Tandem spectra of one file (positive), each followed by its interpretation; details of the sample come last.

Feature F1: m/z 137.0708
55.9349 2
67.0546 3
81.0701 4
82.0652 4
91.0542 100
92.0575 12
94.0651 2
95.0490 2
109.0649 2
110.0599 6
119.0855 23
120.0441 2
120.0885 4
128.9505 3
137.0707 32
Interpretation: Ion formula C7H9N2O+; adduct and structure open. Elutes at 1.9 min.

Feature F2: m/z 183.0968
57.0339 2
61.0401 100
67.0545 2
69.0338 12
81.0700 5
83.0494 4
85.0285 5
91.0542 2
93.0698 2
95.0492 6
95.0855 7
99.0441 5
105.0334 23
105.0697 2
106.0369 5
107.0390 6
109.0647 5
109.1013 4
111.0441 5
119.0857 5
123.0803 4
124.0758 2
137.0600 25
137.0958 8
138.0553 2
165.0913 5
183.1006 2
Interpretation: Small ions: 95.0855 C7H11+, 81.0700 C6H9+. No confident formula. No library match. Elutes at 0.1 min.

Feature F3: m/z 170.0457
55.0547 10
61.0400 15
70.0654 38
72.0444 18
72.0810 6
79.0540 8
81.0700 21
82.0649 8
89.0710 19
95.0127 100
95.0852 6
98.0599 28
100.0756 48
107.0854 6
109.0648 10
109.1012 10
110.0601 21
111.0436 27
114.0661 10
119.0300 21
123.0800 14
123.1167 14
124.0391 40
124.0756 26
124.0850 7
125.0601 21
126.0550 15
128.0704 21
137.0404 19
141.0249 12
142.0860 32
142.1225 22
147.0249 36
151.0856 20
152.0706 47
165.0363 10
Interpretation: Likely N-(2-furoyl)glycine, O=C(O)CNC(=O)c1ccco1 or a close isomer (C7H7NO4, [M+H]+). Elutes at 1.3 min.

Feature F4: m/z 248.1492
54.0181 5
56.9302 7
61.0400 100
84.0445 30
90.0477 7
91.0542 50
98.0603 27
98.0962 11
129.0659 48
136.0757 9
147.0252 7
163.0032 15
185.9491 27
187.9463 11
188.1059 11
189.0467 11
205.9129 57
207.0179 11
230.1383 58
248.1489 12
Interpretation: Tentative composition C11H22NO5+. The call may need more than this one scan. Much of the strong signal is not assigned to this ion. Elutes at 0.6 min.

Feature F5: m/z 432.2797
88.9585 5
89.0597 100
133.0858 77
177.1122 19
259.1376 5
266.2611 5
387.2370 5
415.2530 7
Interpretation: Likely Nonaethylene glycol, OCCOCCOCCOCCOCCOCCOCCOCCOCCO (C18H38O10, [M+NH4]+). (p = 0.87). Elutes at 1.9 min.
Peak assignments: 415.2530 = C18H39O10+ loss of NH3; 177.1122 = C8H17O4+ from *CCOCCOCCOCCO; 133.0858 = C6H13O3+ from *CCOCCOCCO; 89.0597 = C4H9O2+ from *CCOCCO
Ranked candidates for C18H38O10 [M+NH4]+: Nonaethylene glycol, OCCOCCOCCOCCOCCOCCOCCOCCOCCO, p=87%; other, p=13%

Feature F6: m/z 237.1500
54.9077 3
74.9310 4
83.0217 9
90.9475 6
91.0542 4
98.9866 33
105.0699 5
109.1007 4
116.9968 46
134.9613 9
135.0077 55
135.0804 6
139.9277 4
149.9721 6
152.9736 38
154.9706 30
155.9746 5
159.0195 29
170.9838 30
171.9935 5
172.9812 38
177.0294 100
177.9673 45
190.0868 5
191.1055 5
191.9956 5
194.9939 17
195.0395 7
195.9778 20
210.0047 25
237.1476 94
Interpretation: Small ions: 135.0804 C9H11O+, 105.0699 C8H9+. No confident formula. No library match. Elutes at 2.0 min.

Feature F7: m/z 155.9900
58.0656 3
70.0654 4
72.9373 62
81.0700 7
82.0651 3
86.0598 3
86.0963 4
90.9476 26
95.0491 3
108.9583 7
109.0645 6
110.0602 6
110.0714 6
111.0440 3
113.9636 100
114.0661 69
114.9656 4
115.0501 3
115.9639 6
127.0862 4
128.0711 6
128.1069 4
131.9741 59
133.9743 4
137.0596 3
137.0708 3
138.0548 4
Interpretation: Reads as inorganic or metal-containing ion. (p = 0.80). Elutes at 2.0 min.

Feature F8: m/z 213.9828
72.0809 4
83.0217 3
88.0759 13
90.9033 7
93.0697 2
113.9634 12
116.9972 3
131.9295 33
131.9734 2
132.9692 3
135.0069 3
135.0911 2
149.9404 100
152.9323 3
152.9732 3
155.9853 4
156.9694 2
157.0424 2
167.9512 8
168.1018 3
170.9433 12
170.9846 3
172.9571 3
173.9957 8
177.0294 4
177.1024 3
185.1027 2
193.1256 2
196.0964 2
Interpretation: Reads as inorganic or metal-containing ion. (p = 0.80). Elutes at 2.1 min.

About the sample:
Mass spectrometer: Q Exactive
Study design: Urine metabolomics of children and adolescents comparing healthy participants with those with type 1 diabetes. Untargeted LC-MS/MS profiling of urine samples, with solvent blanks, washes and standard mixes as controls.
This injection: method: C18 RP-UHPLC positive mode, Q Exactive; run type: blank
Data set: SEED Grants - - Urine
Tags: GNPS, Urine, SEED Grants, Metabolomics
